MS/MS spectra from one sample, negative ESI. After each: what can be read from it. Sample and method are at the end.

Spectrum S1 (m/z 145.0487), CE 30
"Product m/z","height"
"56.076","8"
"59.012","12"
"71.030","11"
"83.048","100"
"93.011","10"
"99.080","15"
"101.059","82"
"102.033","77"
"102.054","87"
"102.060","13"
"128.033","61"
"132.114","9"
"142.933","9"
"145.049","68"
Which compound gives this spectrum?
Neutral losses: CO2 to 101.059. Observed at 177 s.

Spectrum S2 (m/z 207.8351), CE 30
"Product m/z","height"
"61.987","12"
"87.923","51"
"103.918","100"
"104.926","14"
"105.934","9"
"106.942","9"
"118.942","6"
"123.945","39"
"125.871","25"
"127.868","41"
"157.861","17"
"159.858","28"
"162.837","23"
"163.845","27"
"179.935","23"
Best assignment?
Reads as inorganic or metal-containing ion. The spectrum may be mixed. Observed at 216 s.

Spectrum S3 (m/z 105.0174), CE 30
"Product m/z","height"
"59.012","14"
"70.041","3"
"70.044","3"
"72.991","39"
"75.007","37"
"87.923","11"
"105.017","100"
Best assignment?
Neutral losses: CH2O to 75.007, CH4O to 72.991, CH2O2 to 59.012. Observed at 201 s.

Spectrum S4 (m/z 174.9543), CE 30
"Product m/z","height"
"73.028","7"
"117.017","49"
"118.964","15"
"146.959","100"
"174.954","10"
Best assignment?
Probably not a sample metabolite as such: calcium adduct ion, CaC3H3O6-. Observed at 167 s.

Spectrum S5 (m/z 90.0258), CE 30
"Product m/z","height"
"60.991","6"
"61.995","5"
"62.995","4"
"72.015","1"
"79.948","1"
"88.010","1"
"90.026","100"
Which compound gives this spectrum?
Neutral losses: H2O to 72.015, C2H4 to 61.995. Observed at 204 s.

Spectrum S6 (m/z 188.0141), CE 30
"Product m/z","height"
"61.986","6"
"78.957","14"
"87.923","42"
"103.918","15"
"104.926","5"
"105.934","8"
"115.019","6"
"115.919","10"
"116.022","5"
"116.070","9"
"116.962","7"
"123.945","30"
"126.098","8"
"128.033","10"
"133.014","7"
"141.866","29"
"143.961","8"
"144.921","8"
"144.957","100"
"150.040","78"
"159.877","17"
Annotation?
Reads as inorganic or metal-containing ion. Observed at 101 s.

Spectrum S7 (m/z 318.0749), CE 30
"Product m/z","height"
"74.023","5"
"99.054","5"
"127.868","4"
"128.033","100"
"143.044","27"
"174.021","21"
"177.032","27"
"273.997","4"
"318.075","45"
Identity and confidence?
Unassigned. Observed at 158 s.

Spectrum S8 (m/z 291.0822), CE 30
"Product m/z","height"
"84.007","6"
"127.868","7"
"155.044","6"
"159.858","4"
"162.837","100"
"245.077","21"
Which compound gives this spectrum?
The ion is C10H15N2O8-. Much of the strong signal is not assigned to this ion. Observed at 116 s.

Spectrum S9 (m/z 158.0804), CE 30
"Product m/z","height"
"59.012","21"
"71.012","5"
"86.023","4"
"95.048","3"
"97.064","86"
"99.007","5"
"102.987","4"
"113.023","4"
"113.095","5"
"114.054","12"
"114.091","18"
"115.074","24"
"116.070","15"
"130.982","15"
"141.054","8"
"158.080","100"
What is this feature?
Neutral losses: C2H2O to 116.070, HNCO to 115.074, CO2 to 114.091. Observed at 198 s.

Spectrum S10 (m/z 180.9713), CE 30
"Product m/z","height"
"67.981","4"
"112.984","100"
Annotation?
Reads as inorganic or metal-containing ion. Observed at 43 s.

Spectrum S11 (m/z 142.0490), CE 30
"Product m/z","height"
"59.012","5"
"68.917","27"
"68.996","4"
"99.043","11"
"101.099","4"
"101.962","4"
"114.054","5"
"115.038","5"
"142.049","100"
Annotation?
Neutral losses: HCN to 115.038, CO to 114.054, HNCO to 99.043. Observed at 134 s.

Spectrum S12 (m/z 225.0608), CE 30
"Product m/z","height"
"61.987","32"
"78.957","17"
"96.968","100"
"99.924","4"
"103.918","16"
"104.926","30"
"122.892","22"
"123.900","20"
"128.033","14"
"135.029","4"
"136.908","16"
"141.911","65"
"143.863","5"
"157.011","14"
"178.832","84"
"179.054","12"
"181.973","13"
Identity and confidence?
Reads as inorganic or metal-containing ion. Observed at 151 s.

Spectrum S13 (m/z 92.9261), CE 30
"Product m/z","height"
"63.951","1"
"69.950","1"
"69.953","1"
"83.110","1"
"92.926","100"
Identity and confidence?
Reads as inorganic or metal-containing ion. Observed at 66 s.

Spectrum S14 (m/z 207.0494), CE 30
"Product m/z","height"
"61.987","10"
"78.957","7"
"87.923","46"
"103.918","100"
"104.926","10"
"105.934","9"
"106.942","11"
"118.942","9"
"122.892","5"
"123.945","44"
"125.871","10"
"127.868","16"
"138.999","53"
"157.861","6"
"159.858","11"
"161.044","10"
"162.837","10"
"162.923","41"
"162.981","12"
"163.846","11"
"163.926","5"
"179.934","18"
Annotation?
Reads as inorganic or metal-containing ion. Observed at 169 s.

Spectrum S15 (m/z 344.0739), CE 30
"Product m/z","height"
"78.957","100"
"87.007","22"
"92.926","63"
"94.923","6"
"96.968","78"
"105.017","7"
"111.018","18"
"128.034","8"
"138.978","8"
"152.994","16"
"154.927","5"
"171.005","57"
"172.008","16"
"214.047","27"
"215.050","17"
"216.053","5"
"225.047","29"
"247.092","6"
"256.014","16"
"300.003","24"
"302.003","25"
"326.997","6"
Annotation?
The ion is C11H19ClNO9-. This ion alone may not settle the call. Much of the strong signal is not assigned to this ion. Observed at 58 s.

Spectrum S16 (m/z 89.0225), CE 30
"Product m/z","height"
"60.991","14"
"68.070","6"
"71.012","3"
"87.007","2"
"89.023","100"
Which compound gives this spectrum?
Neutral losses: H2O to 71.012, C2H4 to 60.991. Observed at 175 s.

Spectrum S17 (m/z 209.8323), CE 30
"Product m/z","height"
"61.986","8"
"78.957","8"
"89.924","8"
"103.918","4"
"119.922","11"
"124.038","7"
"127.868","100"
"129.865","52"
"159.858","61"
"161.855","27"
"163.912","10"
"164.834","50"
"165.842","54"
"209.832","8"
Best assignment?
Reads as inorganic or metal-containing ion. Observed at 259 s.

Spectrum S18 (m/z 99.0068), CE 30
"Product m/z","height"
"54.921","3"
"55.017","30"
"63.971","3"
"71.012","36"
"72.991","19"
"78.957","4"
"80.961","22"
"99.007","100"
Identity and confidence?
Neutral losses: CO to 71.012, CO2 to 55.017. Observed at 174 s.

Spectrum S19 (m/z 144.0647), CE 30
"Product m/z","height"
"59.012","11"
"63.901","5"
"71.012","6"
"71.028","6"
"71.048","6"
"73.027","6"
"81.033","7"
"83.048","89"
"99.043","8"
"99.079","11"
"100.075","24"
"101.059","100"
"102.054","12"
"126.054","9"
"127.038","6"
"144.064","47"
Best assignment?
Neutral losses: C2H2O to 102.054, HNCO to 101.059, CO2 to 100.075. Observed at 187 s.

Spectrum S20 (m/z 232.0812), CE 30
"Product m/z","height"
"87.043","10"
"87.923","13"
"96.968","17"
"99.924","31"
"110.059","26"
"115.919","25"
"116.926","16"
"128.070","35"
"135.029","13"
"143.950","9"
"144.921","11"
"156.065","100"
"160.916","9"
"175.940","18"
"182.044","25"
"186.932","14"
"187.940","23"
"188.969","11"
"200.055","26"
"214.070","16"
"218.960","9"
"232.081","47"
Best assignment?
Ion formula probably C9H14NO6-. The call may need more than this one scan. Observed at 144 s.

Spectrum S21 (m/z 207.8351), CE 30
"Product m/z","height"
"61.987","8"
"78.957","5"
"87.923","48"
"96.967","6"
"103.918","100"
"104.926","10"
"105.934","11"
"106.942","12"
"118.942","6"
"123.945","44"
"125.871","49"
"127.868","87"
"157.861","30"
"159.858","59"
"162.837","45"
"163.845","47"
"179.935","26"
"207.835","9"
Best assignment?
Reads as inorganic or metal-containing ion. The spectrum may be mixed. Observed at 131 s.

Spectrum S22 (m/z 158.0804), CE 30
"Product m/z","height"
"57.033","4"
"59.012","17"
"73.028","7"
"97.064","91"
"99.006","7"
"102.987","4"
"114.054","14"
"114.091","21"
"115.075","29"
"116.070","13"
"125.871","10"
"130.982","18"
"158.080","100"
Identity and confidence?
Neutral losses: C2H2O to 116.070, HNCO to 115.075, CO2 to 114.091. Observed at 169 s.

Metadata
Source: Homo sapiens
Study design: Human colorectal cancer RKO cells stably expressing negative control or SIRT3-targeting shRNA were compared by untargeted metabolomics. Cells were treated with nicotinamide and deprived of pyruvate for 72 h to study how SIRT3 affects cell metabolism.
Method: negative mode, HSS T3 reversed phase
Genotype: wild type (negative control shRNA)
Treatment: nicotinamide 10 mM for 6 h, then pyruvate deprivation
Strain: RKO
Material: colorectal cancer cells
Time: 72 h pyruvate deprivation
Data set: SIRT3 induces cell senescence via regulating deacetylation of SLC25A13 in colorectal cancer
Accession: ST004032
